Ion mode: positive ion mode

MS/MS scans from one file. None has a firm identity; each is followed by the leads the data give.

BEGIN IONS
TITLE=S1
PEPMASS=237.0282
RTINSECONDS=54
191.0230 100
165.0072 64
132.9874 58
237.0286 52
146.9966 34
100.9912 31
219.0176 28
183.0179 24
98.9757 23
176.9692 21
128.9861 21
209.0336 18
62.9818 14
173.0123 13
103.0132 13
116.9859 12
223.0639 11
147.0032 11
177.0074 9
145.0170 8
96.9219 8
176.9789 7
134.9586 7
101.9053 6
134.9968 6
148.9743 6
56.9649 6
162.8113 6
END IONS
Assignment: Losses from the precursor: H2O to 219.0176, CO to 209.0336, CH2O2 to 191.0230, CH2O2 + H2O to 173.0123.

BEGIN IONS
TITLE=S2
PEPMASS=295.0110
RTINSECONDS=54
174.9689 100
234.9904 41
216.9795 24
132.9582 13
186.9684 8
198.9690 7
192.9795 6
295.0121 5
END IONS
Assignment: Reads as inorganic or metal-containing ion.

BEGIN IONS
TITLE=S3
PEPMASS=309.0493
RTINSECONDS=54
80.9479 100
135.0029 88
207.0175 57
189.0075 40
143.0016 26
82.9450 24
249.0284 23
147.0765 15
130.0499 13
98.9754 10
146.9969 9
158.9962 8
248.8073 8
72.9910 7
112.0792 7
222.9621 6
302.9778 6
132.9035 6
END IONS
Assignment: Losses from the precursor: C2H4O2 to 249.0284. Small ions: 147.0765 C5H11N2O3+, 130.0499 C5H8NO3+.

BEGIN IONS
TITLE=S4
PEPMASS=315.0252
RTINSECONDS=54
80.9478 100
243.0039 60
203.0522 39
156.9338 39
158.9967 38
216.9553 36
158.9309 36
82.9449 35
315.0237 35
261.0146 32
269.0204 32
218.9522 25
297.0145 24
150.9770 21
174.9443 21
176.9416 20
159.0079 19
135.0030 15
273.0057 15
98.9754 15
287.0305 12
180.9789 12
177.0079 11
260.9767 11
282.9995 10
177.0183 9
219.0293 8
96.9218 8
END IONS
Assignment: Losses from the precursor: H2O to 297.0145, CO to 287.0305, CH2O2 to 269.0204.

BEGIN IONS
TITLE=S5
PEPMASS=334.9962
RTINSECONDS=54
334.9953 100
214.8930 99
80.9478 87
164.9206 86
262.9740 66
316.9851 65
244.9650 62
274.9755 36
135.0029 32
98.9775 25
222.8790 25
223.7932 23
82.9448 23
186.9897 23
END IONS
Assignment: Reads as inorganic or metal-containing ion.

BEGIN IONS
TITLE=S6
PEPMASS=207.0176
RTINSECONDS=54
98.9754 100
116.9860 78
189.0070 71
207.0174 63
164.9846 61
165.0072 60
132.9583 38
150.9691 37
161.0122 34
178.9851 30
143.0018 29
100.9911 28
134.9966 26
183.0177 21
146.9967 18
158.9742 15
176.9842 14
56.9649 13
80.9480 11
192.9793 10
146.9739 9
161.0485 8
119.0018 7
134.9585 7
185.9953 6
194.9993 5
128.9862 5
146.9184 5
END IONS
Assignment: Losses from the precursor: H2O to 189.0070, C2H2O to 165.0072, CH2O2 to 161.0122, CH2O2 + H2O to 143.0018.

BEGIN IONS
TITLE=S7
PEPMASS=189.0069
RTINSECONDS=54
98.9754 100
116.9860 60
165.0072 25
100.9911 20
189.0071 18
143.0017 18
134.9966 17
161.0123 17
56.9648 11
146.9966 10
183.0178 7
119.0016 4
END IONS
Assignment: Reads as calcium adduct ion (CaC5H9O5+).

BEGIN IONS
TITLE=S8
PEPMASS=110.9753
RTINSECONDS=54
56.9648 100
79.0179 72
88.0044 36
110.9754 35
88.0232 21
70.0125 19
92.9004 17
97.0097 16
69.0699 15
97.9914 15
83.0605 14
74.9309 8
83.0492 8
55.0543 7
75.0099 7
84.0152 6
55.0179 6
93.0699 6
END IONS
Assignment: No confident match or formula.

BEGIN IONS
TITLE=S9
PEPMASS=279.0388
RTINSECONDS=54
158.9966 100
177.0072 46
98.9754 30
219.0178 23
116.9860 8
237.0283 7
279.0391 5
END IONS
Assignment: Reads as metal adduct ion.

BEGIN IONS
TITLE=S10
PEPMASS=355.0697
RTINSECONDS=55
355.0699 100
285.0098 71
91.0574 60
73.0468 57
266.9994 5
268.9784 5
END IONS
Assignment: Reads as siloxane background ion.

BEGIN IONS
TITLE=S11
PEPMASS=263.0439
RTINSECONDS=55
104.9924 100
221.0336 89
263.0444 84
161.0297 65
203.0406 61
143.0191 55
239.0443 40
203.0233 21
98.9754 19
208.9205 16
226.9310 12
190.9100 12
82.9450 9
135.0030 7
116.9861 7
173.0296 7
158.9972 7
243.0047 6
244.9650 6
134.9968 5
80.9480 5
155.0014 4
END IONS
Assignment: Losses from the precursor: C2H2O to 221.0336, C2H4O2 to 203.0233.

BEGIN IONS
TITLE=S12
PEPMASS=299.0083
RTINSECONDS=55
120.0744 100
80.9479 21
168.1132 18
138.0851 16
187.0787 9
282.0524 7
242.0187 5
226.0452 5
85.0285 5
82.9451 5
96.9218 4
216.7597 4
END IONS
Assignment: Small ions: 85.0285 C4H5O2+.

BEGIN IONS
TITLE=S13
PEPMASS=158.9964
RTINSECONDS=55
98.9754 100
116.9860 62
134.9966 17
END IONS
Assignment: Reads as inorganic or metal-containing ion.

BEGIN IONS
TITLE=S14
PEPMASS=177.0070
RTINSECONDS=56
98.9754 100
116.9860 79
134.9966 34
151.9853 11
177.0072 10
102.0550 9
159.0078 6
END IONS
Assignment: Reads as calcium adduct ion (CaC4H9O5+).

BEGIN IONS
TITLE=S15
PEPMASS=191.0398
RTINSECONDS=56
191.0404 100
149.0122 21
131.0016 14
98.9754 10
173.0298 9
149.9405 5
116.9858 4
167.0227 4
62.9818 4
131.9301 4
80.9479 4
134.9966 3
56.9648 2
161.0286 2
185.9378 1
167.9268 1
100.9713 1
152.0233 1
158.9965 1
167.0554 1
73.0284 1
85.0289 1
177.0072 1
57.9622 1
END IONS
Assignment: Losses from the precursor: H2O to 173.0298.

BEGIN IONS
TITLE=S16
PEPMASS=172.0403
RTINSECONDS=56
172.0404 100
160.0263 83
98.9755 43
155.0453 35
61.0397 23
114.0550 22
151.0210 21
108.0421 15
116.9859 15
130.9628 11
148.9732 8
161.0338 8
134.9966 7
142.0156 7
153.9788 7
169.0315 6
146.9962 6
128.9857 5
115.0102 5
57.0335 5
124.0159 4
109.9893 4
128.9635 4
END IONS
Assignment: The ion is C5H11NNaO2S+. Another ion of the same compound would help confirm this.

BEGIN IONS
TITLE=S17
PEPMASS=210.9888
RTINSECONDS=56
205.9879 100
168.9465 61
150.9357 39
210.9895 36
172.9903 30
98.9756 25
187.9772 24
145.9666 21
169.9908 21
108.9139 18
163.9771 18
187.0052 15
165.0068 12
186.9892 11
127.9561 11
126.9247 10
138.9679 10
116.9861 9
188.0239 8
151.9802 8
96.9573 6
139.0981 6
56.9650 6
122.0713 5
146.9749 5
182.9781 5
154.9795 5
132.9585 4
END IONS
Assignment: Reads as inorganic or metal-containing ion.

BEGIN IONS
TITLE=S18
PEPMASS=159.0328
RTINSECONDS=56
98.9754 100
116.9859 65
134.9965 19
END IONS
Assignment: Reads as inorganic or metal-containing ion.

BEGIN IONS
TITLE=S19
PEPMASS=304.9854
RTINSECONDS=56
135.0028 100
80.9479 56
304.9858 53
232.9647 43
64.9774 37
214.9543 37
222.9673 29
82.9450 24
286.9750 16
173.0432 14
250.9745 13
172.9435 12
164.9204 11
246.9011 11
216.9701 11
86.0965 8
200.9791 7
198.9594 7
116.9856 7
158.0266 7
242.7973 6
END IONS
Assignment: Reads as inorganic or metal-containing ion.
